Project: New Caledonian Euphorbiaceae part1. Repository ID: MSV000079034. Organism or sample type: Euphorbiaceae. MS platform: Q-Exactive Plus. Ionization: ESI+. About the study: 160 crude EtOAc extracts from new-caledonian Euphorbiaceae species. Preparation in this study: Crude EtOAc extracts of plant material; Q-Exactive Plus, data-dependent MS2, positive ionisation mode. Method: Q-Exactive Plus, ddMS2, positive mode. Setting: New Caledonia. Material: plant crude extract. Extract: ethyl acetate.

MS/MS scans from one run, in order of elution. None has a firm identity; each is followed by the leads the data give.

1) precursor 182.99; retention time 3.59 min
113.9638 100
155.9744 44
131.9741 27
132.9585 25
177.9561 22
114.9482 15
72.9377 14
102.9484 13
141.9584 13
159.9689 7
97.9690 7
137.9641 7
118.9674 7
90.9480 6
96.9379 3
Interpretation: Likely inorganic or metal-containing ion.

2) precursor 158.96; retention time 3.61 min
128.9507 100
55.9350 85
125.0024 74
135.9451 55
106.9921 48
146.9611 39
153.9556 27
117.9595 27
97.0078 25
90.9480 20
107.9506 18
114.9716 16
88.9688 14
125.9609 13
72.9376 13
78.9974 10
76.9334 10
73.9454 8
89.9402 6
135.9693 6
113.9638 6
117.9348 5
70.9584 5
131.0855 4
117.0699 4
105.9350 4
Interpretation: Likely inorganic or metal-containing ion.

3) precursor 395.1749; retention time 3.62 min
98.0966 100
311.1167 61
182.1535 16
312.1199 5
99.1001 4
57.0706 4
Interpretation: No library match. Formula: undetermined. Small ions: 98.0966 C6H12N+.

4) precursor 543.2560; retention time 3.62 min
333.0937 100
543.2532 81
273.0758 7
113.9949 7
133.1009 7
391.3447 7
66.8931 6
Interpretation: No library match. Formula: undetermined.

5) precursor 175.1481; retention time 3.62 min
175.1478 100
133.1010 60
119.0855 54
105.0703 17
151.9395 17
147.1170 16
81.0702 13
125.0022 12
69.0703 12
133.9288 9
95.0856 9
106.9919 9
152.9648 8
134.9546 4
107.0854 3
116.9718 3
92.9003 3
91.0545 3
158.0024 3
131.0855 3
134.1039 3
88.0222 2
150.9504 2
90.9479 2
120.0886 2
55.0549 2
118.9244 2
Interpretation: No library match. Formula: undetermined. Small ions: 147.1170 C11H15+, 119.0855 C9H11+, 107.0854 C8H11+, 105.0703 C8H9+, 95.0856 C7H11+, 91.0545 C7H7+, 81.0702 C6H9+, 69.0703 C5H9+.

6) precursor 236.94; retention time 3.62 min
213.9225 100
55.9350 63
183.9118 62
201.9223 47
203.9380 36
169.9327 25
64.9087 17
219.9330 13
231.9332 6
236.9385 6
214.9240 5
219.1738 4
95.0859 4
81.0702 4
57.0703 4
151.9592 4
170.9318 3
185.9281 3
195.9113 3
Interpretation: Likely inorganic or metal-containing ion.

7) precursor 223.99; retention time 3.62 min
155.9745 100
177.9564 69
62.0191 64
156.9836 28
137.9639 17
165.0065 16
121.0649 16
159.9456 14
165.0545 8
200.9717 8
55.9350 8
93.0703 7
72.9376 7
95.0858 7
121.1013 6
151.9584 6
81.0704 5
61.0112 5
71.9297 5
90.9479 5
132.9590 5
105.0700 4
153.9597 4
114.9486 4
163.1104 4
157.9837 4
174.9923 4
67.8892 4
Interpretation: Likely inorganic or metal-containing ion.

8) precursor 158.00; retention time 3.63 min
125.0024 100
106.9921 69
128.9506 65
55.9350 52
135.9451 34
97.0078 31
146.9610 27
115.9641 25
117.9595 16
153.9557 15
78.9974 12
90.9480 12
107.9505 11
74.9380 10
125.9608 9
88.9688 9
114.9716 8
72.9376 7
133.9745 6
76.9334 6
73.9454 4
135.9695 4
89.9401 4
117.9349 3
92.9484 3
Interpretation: Likely inorganic or metal-containing ion.

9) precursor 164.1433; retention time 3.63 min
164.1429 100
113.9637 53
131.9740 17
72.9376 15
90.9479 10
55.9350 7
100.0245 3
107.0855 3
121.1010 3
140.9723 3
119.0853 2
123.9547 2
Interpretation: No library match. Formula: undetermined. Small ions: 107.0855 C8H11+.

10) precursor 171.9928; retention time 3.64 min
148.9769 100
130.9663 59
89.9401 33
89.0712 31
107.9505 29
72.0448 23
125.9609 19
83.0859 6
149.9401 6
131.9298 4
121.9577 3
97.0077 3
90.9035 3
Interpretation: Likely inorganic or metal-containing ion.

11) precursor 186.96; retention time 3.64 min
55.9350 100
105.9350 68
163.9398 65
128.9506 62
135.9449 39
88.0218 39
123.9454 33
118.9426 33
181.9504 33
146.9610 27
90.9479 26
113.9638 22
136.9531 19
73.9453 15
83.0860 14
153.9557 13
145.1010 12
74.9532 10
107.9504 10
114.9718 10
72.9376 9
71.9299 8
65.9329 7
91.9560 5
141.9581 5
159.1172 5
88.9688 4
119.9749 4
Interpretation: Likely inorganic or metal-containing ion.

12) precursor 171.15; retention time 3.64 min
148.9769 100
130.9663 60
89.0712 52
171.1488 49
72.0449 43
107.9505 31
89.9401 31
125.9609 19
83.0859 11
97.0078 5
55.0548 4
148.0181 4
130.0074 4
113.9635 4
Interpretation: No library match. Formula: undetermined. Small ions: 89.0712 C3H9N2O+, 83.0859 C6H11+, 72.0449 C3H6NO+.

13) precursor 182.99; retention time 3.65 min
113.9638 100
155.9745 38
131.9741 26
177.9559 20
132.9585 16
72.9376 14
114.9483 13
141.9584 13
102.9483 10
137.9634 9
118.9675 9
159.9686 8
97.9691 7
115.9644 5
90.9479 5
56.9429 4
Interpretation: Likely inorganic or metal-containing ion.

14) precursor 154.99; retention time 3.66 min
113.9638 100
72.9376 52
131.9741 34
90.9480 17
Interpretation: Likely inorganic or metal-containing ion.

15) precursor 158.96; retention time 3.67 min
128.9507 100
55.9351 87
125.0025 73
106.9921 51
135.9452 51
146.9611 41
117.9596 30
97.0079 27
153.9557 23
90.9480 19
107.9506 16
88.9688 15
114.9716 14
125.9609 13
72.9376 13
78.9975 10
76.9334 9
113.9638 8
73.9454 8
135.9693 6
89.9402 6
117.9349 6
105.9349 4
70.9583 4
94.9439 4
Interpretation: Likely inorganic or metal-containing ion.
